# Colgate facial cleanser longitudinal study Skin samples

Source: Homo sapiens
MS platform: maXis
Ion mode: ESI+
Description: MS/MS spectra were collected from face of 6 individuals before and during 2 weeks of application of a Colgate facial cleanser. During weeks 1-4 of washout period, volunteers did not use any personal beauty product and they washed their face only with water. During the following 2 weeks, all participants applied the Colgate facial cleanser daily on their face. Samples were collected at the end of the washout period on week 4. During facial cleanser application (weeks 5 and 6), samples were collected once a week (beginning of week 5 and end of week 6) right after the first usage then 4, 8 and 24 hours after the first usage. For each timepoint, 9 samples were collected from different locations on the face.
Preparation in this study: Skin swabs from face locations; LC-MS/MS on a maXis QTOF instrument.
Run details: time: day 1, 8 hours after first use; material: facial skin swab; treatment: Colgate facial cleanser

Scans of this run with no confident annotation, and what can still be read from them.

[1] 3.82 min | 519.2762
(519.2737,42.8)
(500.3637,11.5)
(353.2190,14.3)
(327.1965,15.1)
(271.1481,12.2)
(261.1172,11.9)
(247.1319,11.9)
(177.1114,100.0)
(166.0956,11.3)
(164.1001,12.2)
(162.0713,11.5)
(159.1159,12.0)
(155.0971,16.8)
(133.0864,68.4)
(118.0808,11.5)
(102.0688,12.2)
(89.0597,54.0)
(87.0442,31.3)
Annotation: Ion formula probably C25H43O11+.
Annotated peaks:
353.2190 C16H33O8+ loss of C9H10O3
271.1481 C21H19+
247.1319 C15H19O3+
177.1114 C8H17O4+
133.0864 C6H13O3+
89.0597 C4H9O2+
87.0442 C4H7O2+

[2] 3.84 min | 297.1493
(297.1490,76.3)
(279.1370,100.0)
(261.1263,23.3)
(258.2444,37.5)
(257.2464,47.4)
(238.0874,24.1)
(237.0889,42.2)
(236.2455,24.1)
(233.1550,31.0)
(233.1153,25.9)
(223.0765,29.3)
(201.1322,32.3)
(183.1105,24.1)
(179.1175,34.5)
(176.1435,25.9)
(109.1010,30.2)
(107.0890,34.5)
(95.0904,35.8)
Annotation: Ion formula C19H21O3+; adduct and structure open. A better scan would help confirm this. Some main peaks are unassigned, so the spectrum may be mixed.

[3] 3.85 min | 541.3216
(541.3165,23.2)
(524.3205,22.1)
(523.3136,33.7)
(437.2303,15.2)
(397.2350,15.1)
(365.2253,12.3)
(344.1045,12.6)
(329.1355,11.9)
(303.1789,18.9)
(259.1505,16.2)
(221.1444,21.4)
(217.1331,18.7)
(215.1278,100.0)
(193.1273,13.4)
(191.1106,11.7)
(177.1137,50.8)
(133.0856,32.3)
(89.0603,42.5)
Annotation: Ion formula probably C25H49O12+. A better scan would help confirm this.
Annotated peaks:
523.3136 C25H47O11+ loss of H2O
303.1789 C15H27O6+
259.1505 C20H19+
215.1278 C11H19O4+
177.1137 C8H17O4+
133.0856 C6H13O3+
89.0603 C4H9O2+
Structure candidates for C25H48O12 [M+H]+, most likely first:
C#CCOCCOCCOCCOCCOCCOCCOCCOCCOCCOCCOCCO (0.14)
something else (0.86)

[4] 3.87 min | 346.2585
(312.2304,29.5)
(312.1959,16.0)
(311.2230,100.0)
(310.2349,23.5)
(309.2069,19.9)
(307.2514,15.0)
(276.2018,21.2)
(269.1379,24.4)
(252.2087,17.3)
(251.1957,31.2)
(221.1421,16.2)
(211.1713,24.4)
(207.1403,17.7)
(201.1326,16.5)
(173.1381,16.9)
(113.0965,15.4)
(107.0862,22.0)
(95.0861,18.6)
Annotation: Ion formula probably C18H36NO5+.

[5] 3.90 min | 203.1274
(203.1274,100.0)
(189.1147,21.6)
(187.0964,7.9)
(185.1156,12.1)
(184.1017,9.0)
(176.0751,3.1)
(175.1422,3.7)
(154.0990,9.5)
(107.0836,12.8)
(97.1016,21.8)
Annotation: Ion formula probably C10H19O4+.

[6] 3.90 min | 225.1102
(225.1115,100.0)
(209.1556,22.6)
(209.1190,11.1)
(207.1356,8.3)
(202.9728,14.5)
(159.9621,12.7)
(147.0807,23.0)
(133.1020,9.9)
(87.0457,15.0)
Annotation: Ion formula probably C10H18NaO4+. A better scan would help confirm this.

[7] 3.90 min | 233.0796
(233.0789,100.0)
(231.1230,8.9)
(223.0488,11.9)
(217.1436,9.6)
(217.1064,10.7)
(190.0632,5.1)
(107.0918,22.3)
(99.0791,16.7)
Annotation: Ion formula C11H14NaO4+; adduct and structure open. A better scan would help confirm this.

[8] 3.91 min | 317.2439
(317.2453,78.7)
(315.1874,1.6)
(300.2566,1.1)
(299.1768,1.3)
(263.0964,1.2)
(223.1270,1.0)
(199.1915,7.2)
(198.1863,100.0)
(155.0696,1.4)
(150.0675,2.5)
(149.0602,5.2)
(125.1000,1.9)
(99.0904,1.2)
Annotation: Likely 2-[2-(decanoylamino)ethyl-(2-hydroxyethyl)amino]acetic acid, CCCCCCCCCC(=O)NCCN(CCO)CC(=O)O (C16H32N2O4, [M+H]+). Class: Carboxylic acids and derivatives.
Annotated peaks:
317.2453 C16H33N2O4+ precursor
198.1863 C12H24NO+ (*CCNC(=O)CCCCCCCCC)
149.0602 C9H9O2+ loss of C7H24N2O2
Structure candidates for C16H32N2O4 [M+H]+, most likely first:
2-[2-(decanoylamino)ethyl-(2-hydroxyethyl)amino]acetic acid, CCCCCCCCCC(=O)NCCN(CCO)CC(=O)O (0.76)
something else (0.24)

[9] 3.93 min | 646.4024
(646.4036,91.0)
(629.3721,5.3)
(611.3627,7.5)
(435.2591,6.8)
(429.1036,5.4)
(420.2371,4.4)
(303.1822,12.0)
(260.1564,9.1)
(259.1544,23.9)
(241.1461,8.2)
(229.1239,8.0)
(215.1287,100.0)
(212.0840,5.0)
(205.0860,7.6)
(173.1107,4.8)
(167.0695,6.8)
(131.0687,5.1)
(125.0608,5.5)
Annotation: C29H60NO14+; most likely C29H56O14 as [M+NH4]+. No structure assigned. A better scan would help confirm this.
Annotated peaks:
646.4036 C29H60NO14+ precursor
629.3721 C29H57O14+ loss of NH3
611.3627 C29H55O13+ loss of H2O + NH3
303.1822 C15H27O6+
259.1544 C13H23O5+
229.1239 C15H17O2+
215.1287 C11H19O4+
205.0860 C12H13O3+
167.0695 C9H11O3+
125.0608 C7H9O2+
Structure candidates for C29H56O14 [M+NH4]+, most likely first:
O=C(O)CCCCCCCC(=O)OCCOCCOCCOCCOCCOCCOCCOCCOCCOCCO (in silico) (0.14)
something else (0.86)

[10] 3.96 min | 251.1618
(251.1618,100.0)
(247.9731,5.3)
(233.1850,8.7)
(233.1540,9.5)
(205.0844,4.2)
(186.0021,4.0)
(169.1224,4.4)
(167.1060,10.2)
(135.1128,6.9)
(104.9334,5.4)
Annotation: Ion formula probably C13H24NaO3+. A better scan would help confirm this.

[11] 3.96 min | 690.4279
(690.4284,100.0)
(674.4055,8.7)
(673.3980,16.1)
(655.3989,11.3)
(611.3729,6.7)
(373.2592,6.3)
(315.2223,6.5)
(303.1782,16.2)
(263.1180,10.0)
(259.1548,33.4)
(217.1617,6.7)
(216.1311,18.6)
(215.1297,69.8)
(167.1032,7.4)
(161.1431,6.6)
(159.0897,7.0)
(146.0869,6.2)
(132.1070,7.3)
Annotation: No annotation.

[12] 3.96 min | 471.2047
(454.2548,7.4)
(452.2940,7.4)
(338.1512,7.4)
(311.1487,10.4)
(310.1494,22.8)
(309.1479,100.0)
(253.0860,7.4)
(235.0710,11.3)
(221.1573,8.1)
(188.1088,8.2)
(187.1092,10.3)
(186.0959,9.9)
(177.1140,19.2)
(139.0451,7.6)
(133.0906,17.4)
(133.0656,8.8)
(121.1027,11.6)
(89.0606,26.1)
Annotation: Ion formula probably C26H31O8+. A better scan would help confirm this.
Annotated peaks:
311.1487 C16H23O6+ loss of C10H8O2
309.1479 C20H21O3+ loss of C6H10O5
253.0860 C16H13O3+
177.1140 C8H17O4+
133.0656 C9H9O+
121.1027 C9H13+
89.0606 C4H9O2+

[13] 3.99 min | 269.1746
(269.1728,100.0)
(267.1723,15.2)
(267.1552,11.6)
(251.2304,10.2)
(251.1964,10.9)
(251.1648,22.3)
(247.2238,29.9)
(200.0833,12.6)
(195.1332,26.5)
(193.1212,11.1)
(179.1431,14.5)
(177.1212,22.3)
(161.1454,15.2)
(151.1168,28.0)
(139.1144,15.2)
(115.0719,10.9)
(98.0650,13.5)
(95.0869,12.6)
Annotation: Neutral losses: H2O to 251.1648. Low-mass fragments fit 95.0869 C7H11+.

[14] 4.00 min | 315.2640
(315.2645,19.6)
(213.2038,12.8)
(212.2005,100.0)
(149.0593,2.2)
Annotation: [M+H]+ of C17H34N2O3; best candidate, uncertain: 2-[3-(decanoylamino)propyl-dimethylazaniumyl]acetate, CCCCCCCCCC(=O)NCCC[N+](C)(C)CC(=O)[O-].
Annotated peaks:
315.2645 C17H35N2O3+ precursor
212.2005 C13H26NO+ loss of C4H9NO2
Structure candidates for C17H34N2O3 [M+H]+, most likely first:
2-[3-(decanoylamino)propyl-dimethylazaniumyl]acetate, CCCCCCCCCC(=O)NCCC[N+](C)(C)CC(=O)[O-] (0.54)
something else (0.46)

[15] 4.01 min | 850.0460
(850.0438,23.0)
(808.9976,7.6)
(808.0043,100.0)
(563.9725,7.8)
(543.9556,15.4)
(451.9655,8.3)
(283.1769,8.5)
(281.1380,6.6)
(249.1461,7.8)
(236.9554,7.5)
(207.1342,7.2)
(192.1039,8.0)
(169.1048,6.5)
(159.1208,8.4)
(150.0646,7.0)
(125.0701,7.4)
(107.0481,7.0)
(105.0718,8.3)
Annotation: Neutral losses: C3H6 to 808.0043.

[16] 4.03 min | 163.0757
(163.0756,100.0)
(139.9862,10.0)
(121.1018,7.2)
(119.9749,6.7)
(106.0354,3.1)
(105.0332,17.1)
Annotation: Ion formula C10H11O2+; adduct and structure open. A better scan would help confirm this.

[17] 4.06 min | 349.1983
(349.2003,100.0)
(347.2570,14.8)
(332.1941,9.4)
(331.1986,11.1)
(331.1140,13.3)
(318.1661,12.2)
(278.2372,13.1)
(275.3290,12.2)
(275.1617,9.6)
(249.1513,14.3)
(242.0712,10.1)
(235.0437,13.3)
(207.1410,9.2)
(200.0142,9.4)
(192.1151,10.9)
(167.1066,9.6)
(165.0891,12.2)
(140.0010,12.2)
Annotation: Ion formula probably C20H29O5+. A better scan would help confirm this.

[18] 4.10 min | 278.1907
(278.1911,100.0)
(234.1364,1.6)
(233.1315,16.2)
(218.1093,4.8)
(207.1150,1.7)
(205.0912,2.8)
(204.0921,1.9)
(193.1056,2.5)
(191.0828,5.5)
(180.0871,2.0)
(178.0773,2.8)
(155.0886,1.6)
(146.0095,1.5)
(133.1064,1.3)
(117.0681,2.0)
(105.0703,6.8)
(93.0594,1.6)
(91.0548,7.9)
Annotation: Ion formula C20H24N+; adduct and structure open. A better scan would help confirm this.
Annotated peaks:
278.1911 C20H24N+ precursor
233.1315 C18H17+ loss of C2H7N
105.0703 C8H9+ loss of C12H15N
91.0548 C7H7+ loss of C13H17N

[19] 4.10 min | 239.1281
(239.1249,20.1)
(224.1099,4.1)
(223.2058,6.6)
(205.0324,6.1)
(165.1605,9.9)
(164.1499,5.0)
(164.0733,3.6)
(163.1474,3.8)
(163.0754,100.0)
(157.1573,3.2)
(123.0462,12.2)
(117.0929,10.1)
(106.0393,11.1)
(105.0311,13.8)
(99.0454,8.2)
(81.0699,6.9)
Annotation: C13H19O4+; most likely C13H18O4 as [M+H]+. No structure assigned. Class: Benzene and substituted derivatives. A better scan would help confirm this.
Annotated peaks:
163.0754 C10H11O2+ loss of C3H8O2
99.0454 C5H7O2+ loss of C8H12O2
81.0699 C6H9+ loss of C7H10O4

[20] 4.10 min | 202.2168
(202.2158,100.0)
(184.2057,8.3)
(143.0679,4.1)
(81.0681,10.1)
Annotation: C12H28NO+; most likely C12H27NO as [M+H]+. No structure assigned.

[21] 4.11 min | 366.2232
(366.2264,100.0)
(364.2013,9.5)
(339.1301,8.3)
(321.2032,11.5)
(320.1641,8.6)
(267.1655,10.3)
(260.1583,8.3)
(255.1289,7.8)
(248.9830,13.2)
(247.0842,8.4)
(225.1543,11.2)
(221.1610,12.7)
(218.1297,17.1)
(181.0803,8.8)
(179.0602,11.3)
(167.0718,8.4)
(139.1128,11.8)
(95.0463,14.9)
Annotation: Ion formula probably C18H33NNaO5+. Another ion of the same compound would help confirm this.

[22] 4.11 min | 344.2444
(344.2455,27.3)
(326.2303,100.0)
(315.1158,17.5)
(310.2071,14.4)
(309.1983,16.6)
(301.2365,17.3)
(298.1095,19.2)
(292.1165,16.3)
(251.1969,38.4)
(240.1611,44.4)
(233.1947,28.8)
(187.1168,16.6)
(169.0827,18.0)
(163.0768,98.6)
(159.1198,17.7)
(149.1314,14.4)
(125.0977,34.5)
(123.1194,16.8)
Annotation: Ion formula probably C18H34NO5+. A better scan would help confirm this.

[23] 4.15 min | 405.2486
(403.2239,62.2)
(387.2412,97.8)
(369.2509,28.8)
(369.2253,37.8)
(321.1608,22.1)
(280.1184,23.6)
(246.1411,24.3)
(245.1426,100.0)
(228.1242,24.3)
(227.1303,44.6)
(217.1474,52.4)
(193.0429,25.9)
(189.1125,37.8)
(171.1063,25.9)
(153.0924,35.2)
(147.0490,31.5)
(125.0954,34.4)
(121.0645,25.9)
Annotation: Ion formula C20H37O8+; adduct and structure open. A better scan would help confirm this. Some main peaks are unassigned, so the spectrum may be mixed.

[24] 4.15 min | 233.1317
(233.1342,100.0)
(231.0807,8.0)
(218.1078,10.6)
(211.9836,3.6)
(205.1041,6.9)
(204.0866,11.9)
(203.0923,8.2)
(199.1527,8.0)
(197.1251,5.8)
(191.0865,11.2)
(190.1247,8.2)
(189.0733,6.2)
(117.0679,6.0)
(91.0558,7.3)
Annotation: Ion formula probably C18H17+.

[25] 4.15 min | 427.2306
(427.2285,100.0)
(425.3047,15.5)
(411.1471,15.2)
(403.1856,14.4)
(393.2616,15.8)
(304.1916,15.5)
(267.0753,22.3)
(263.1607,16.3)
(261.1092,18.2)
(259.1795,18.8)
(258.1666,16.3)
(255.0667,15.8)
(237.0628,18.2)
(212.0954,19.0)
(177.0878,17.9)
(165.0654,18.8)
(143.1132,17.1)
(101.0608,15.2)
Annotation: Ion formula C20H36NaO8+; adduct and structure open. Another ion of the same compound would help confirm this. Some main peaks are unassigned, so the spectrum may be mixed.
